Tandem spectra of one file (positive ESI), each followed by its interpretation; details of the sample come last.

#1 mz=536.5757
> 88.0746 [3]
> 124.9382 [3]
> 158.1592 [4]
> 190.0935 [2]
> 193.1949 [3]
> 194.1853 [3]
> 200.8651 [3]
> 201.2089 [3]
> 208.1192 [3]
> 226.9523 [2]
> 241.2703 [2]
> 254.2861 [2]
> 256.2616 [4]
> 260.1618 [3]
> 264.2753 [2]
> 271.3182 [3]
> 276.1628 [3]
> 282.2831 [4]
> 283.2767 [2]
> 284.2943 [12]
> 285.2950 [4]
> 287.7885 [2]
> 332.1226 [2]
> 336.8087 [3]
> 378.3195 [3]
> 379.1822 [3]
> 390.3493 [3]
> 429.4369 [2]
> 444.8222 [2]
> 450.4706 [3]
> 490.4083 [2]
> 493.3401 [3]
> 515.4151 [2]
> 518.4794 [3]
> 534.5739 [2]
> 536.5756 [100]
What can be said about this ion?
Tentative composition C36H74NO+. This scan alone may not settle the call. RT = 10.1 min

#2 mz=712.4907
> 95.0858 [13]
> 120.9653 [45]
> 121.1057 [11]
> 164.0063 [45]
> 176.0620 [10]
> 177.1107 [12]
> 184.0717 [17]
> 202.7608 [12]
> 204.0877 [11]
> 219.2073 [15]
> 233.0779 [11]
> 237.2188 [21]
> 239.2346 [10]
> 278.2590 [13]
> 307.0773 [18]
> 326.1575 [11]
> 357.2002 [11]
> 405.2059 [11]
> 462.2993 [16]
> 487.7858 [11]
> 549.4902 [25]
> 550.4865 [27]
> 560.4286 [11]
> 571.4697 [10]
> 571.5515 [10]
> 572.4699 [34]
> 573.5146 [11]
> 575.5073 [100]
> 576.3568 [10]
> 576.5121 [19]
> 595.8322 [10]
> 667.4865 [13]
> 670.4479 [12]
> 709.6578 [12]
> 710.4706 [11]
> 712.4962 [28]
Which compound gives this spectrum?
Tentative composition C39H71NO8P+. This scan alone may not settle the call. RT = 10.2 min

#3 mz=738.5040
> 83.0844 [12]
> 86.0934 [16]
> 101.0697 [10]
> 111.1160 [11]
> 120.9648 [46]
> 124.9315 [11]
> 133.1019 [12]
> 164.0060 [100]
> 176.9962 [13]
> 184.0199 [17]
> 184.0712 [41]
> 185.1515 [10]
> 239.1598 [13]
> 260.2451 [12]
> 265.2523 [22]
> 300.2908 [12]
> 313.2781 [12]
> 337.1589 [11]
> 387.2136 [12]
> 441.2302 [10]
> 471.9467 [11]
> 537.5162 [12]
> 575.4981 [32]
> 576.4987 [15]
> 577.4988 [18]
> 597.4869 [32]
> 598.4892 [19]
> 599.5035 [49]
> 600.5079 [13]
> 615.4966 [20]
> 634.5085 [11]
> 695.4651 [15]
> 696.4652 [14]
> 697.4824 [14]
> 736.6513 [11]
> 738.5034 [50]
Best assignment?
Tentative composition C39H74NNaO8P+. Likely class: Glycerophospholipids. Confidence 0.57. RT = 10.2 min.
Fragment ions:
83.0844 C6H11+
111.1160 C8H15+
133.1019 C10H13+
184.0199 C5H7NNaO5+
185.1515 C11H21O2+
239.1598 C12H24NaO3+
265.2523 C18H33O+
300.2908 C18H38NO2+
615.4966 C37H68NaO5+
695.4651 C37H69NaO8P+
697.4824 C39H70O8P+
738.5034 precursor

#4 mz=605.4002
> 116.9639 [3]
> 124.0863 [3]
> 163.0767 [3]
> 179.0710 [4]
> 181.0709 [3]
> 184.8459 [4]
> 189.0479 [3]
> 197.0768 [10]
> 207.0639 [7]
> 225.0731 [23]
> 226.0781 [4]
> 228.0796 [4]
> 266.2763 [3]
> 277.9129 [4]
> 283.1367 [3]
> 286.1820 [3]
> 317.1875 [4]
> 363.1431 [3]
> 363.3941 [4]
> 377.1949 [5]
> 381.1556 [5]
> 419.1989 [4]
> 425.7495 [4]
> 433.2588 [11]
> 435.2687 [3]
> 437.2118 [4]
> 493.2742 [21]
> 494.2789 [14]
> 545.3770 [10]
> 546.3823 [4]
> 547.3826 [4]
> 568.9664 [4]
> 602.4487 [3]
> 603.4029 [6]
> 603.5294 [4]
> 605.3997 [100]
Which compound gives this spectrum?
Ion C33H58NaO8+, likely [M+Na]+ of C33H58O8; structure open. This scan alone may not settle the call. Confidence 0.73. RT = 10.3 min.
Fragment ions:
179.0710 C10H11O3+
181.0709 C6H13O6+
197.0768 C8H14NaO4+
207.0639 C11H11O4+
283.1367 C11H23O8+
363.1431 C17H24NaO7+
363.3941 C26H51+
377.1949 C19H30NaO6+
419.1989 C21H32NaO7+
437.2118 C21H34NaO8+
493.2742 C25H42NaO8+
545.3770 C31H54NaO6+
605.3997 precursor

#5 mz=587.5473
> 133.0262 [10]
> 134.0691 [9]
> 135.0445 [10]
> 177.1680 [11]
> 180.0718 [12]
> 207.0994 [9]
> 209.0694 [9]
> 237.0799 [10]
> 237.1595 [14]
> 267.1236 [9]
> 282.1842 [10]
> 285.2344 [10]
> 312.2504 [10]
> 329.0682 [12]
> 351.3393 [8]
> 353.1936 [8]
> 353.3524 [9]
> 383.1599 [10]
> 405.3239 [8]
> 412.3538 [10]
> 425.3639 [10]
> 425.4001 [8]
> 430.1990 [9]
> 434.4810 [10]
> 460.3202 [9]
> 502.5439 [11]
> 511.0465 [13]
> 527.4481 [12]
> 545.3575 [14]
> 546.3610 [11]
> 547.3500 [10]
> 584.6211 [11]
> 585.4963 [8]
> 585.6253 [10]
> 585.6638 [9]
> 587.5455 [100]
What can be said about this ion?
The ion is C36H72N2NaO2+. Another ion of the same compound would help confirm this. RT = 10.3 min

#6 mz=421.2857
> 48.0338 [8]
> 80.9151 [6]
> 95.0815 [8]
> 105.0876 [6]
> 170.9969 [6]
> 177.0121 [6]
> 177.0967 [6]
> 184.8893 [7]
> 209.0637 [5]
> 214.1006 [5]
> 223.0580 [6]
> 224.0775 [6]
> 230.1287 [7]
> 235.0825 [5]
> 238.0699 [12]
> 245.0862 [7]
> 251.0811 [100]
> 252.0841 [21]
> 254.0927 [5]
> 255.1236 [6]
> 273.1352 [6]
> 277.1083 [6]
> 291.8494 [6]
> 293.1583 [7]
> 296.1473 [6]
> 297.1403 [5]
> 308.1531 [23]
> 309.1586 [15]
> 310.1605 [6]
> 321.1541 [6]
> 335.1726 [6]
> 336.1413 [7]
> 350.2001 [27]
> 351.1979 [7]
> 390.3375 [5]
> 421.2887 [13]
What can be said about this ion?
Ion C27H37N2O2+, likely [M+H]+ of C27H36N2O2; structure open. Likely class: Anthracenes. Confidence 0.81. RT = 10.3 min.
Fragment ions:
251.0811 C15H11N2O2+
309.1586 C19H21N2O2+
335.1726 C21H23N2O2+
Structure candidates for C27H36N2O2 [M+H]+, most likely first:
1-(2-ethylhexylamino)-4-(pentylamino)anthracene-9,10-dione, CCCCCNc1ccc(NCC(CC)CCCC)c2c1C(=O)c1ccccc1C2=O 0.45
CCCCC(CC)CNc1ccc(NCCC(C)C)c2c1C(=O)c1ccccc1C2=O 0.20
something else 0.35

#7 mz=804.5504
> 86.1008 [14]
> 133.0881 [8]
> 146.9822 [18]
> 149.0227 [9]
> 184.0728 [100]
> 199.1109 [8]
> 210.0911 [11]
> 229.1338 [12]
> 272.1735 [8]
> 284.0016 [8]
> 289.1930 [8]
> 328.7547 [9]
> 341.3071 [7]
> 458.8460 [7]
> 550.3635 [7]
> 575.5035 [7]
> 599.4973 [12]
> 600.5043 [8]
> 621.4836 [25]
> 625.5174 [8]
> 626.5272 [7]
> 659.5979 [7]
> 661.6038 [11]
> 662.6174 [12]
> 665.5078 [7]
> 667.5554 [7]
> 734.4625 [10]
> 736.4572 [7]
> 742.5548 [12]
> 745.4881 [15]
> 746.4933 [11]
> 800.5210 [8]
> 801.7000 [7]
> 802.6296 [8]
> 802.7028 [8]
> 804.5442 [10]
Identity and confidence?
Ion C46H79NO8P+, likely [M+H-H2O]+ of C46H80NO9P; structure open. Likely class: Glycerophospholipids. Confidence 0.74. RT = 10.3 min.
Fragment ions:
149.0227 C8H5O3+
184.0728 C5H15NO4P+
199.1109 C14H15O+
210.0911 C14H12NO+
550.3635 C31H53NO5P+
575.5035 C37H67O4+
600.5043 C35H71NO4P+
659.5979 C43H79O4+
804.5442 precursor

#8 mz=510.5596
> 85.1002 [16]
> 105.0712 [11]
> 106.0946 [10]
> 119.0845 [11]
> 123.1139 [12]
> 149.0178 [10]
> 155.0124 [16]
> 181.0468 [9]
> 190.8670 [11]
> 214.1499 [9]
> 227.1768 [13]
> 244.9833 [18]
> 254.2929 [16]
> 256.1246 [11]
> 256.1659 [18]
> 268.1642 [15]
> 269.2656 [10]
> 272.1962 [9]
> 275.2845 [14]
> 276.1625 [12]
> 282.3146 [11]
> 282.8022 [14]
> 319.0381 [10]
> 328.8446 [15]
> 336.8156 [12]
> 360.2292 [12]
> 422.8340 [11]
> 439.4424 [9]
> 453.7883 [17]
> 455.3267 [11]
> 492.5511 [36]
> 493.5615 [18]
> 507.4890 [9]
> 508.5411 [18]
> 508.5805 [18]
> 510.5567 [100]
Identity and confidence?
Tentative composition C34H72NO+. Much of the strong signal is not assigned to this ion. RT = 10.4 min

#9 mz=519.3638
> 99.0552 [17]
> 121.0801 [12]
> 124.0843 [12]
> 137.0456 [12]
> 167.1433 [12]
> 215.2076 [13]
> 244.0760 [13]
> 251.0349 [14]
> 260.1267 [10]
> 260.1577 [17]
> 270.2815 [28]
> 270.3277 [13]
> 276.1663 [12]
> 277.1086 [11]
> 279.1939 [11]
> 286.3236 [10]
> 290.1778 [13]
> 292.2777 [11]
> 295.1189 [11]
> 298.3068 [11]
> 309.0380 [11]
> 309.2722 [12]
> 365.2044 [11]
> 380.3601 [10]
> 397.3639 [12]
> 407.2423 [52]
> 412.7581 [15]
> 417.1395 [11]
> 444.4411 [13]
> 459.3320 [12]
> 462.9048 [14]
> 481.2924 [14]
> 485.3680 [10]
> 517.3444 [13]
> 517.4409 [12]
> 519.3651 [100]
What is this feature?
Tentative composition C29H52NaO6+. This scan alone may not settle the call. RT = 10.4 min

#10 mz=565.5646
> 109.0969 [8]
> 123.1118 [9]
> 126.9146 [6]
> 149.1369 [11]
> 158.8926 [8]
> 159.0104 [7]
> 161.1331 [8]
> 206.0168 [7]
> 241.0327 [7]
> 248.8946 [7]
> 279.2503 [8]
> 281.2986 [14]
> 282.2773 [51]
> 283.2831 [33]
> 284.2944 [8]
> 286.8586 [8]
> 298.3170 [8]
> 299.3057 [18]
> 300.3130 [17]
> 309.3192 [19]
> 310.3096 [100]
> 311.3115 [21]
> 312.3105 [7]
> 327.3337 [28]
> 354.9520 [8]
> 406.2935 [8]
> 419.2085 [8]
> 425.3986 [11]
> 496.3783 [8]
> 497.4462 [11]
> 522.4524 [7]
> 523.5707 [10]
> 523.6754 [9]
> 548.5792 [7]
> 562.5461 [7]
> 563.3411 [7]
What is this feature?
[M+H]+ of C36H72N2O2; a weak lead is N-[2-(hexadecanoylamino)ethyl]octadecanamide, CCCCCCCCCCCCCCCCCC(=O)NCCNC(=O)CCCCCCCCCCCCCCC or something close to it. This scan alone may not settle the call. Confidence 0.69. RT = 10.4 min.
Fragment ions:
161.1331 C12H17+
282.2773 C18H36NO+
284.2944 C18H38NO+
299.3057 C18H39N2O+
310.3096 C20H40NO+
327.3337 C20H43N2O+
Structure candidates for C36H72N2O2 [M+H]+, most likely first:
N-[2-(hexadecanoylamino)ethyl]octadecanamide, CCCCCCCCCCCCCCCCCC(=O)NCCNC(=O)CCCCCCCCCCCCCCC 0.69
something else 0.31

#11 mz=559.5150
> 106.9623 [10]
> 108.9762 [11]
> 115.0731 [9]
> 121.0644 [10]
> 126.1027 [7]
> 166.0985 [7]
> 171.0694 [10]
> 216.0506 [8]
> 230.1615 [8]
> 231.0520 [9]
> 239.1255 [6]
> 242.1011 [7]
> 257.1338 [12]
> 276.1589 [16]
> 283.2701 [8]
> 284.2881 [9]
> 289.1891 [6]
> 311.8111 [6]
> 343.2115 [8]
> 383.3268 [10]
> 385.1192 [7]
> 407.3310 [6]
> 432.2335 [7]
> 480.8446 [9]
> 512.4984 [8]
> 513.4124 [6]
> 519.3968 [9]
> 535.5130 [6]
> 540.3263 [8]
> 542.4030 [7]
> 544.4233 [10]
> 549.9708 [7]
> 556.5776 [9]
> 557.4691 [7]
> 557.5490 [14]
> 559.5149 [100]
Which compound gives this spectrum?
Tentative composition C34H68N2NaO2+. Another ion of the same compound would help confirm this. RT = 10.5 min

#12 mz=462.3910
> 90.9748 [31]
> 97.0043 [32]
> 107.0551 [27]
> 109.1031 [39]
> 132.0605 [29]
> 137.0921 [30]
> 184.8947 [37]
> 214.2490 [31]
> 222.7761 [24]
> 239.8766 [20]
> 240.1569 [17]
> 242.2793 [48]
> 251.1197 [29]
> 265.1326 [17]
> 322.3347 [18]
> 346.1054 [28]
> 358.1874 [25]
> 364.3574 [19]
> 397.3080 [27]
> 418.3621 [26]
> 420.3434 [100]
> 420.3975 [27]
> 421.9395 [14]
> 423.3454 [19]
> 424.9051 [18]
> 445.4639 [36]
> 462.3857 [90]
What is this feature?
The ion is C27H53NNaO3+. Another ion of the same compound would help confirm this. RT = 10.5 min

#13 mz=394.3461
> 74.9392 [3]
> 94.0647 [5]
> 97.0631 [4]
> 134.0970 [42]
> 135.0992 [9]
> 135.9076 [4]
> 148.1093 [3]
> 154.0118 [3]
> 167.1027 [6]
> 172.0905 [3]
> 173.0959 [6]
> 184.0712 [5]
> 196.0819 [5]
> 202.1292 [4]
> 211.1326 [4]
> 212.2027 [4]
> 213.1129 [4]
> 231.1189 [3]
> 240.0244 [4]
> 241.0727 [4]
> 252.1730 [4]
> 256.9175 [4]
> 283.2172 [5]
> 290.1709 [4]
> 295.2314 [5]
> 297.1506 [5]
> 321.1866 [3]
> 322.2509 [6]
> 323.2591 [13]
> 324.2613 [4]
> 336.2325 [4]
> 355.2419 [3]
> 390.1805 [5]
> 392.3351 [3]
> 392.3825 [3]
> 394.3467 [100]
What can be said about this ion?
[M+H]+ of C28H43N; a weak lead is DODPA, CC(C)(C)CC(C)(C)c1ccc(Nc2ccc(C(C)(C)CC(C)(C)C)cc2)cc1 or something close to it. Likely class: Benzene and substituted derivatives. Confidence 0.57. RT = 10.6 min.
Fragment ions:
94.0647 C6H8N+
134.0970 C9H12N+
252.1730 C18H22N+
322.2509 C23H32N+
394.3467 precursor
Structure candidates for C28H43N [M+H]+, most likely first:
DODPA, CC(C)(C)CC(C)(C)c1ccc(Nc2ccc(C(C)(C)CC(C)(C)C)cc2)cc1 0.27
something else 0.73

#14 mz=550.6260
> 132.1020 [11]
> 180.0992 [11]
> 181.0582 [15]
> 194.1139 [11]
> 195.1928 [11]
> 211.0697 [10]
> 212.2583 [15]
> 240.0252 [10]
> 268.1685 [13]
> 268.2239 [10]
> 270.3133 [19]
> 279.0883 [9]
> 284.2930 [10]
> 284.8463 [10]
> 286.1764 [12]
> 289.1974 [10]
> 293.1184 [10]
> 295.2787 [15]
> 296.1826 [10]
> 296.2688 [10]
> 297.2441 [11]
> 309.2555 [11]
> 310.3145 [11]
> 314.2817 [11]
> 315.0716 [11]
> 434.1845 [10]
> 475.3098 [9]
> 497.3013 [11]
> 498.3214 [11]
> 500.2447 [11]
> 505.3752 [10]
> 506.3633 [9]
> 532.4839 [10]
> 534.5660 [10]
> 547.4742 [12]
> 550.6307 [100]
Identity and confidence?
Tentative composition C38H80N+. Much of the strong signal is not assigned to this ion. RT = 10.7 min

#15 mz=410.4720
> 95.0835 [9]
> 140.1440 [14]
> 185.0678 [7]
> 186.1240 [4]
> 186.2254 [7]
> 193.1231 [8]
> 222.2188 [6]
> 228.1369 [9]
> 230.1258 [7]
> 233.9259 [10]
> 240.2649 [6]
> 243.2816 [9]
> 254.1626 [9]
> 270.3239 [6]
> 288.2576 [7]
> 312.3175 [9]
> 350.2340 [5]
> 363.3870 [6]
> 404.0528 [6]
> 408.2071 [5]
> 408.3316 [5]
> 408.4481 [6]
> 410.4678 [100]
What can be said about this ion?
Tentative composition C28H60N+. This scan alone may not settle the call. RT = 10.7 min

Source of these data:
Species named by the depositors: Homo sapiens
Acquired on: maXis
Preparation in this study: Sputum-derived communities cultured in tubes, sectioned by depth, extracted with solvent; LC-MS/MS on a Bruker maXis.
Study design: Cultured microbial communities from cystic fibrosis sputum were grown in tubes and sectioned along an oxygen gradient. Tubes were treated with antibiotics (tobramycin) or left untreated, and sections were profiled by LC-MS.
Treatment: untreated
Material: sputum culture section
Project: 3D WinCF Tubes
Tags: cystic fibrosis
